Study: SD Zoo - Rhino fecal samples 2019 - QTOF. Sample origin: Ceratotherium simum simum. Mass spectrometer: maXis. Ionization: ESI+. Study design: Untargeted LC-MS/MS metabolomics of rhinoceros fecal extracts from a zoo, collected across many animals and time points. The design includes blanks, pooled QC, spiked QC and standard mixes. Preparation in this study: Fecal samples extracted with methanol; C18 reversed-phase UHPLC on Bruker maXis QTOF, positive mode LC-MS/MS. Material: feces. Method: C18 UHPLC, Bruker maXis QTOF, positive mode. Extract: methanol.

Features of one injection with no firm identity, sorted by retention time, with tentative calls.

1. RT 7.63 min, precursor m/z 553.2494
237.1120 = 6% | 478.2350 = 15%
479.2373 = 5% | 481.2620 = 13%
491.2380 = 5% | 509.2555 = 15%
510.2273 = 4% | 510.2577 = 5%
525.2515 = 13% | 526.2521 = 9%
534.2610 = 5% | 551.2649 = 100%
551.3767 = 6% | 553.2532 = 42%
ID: Best ion formula, uncertain: C32H33N4O5+. This scan alone may not settle the call.

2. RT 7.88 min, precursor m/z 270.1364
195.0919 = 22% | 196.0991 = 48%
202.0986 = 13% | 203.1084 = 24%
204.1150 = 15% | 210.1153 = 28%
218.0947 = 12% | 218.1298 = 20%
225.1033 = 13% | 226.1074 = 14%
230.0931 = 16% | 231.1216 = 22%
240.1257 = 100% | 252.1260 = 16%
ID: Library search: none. No formula scored well. Mass differences fit H2O to 252.1260, CH2O to 240.1257, C2H4O2 to 210.1153.

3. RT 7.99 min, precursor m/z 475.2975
147.1165 = 3% | 251.0476 = 100% C12H12O4P+
252.0519 = 18% | 269.0587 = 3%
307.1105 = 92% C16H20O4P+ | 308.1140 = 19%
363.1719 = 67% C20H28O4P+ | 364.1764 = 14%
365.1789 = 4% | 419.2333 = 5% C24H36O4P+ (C4H8 lost)
ID: Ion C28H44O4P+, likely [M+H]+ of C28H43O4P; structure open.
Chance of each structure for C28H43O4P [M+H]+: bis(2,4-ditert-butylphenyl) hydrogen phosphate, CC(C)(C)c1ccc(OP(=O)(O)Oc2ccc(C(C)(C)C)cc2C(C)(C)C)c(C(C)(C)C)c1, p=0.30; bis(2,6-ditert-butylphenyl) hydrogen phosphate, CC(C)(C)c1cccc(C(C)(C)C)c1OP(=O)(O)Oc1c(C(C)(C)C)cccc1C(C)(C)C, p=0.07; CC(C)(C)CC(C)(C)c1ccc(OP(=O)(O)Oc2ccc(C(C)(C)CC(C)(C)C)cc2)cc1, p=0.04; bis(3,5-ditert-butylphenyl) hydrogen phosphate, CC(C)(C)c1cc(OP(=O)(O)Oc2cc(C(C)(C)C)cc(C(C)(C)C)c2)cc(C(C)(C)C)c1, p=0.03; not listed, p=0.56

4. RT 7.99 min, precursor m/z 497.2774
123.0415 = 8% C2H7N2O4+ | 163.0724 = 5% C5H11N2O4+
179.0688 = 6% | 195.0988 = 6% C6H15N2O5+
221.1145 = 5% C8H17N2O5+ | 223.0932 = 7%
235.1309 = 6% C9H19N2O5+ | 237.1070 = 12% C12H17N2OS+
249.1088 = 5% | 385.1548 = 6% C16H25N4O5S+
441.2169 = 28% C20H33N4O5S+ (C4H8 lost) | 442.2176 = 13%
495.2746 = 34% | 497.2799 = 100%
ID: Best ion formula, uncertain: C24H41N4O5S+. This scan alone may not settle the call.

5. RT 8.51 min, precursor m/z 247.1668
83.0520 = 4% | 107.0615 = 16% C6H7N2+
124.0871 = 100% C6H10N3+ | 125.0884 = 7%
148.0860 = 17% | 149.0896 = 6%
165.1159 = 16%
ID: Best ion formula, uncertain: C12H19N6+. This scan alone may not settle the call.

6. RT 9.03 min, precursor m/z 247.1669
83.0592 = 5% | 107.0600 = 6% C6H7N2+
124.0869 = 100% C6H10N3+ | 125.0903 = 10%
148.0873 = 29% C8H10N3+ (C4H9N3 lost) | 149.0901 = 5%
165.1135 = 10% C8H13N4+ (C4H6N2 lost)
ID: Best ion formula, uncertain: C12H19N6+.

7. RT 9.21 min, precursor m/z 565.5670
123.0407 = 9% | 137.0584 = 5%
237.1111 = 5% | 281.2978 = 14% C18H37N2+
282.2803 = 100% C18H36NO+ | 283.2825 = 20%
295.1509 = 5% | 299.3045 = 20% C18H39N2O+
300.3116 = 6% | 309.3269 = 11% C20H41N2+
310.3116 = 94% C20H40NO+ | 311.3150 = 18%
327.3352 = 19% | 565.5668 = 7% C36H73N2O2+ precursor
ID: [M+H]+ of C36H72N2O2; probably N-[2-(hexadecanoylamino)ethyl]octadecanamide, CCCCCCCCCCCCCCCCCC(=O)NCCNC(=O)CCCCCCCCCCCCCCC or a near isomer.
Chance of each structure for C36H72N2O2 [M+H]+: N-[2-(hexadecanoylamino)ethyl]octadecanamide, CCCCCCCCCCCCCCCCCC(=O)NCCNC(=O)CCCCCCCCCCCCCCC, p=0.72; not listed, p=0.28

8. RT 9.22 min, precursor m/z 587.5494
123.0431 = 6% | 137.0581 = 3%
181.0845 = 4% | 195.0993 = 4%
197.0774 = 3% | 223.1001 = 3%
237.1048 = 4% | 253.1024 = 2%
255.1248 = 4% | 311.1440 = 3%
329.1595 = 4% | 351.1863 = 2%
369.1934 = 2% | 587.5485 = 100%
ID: Best ion formula, uncertain: C36H72N2NaO2+. Another ion of the same compound would help confirm this.
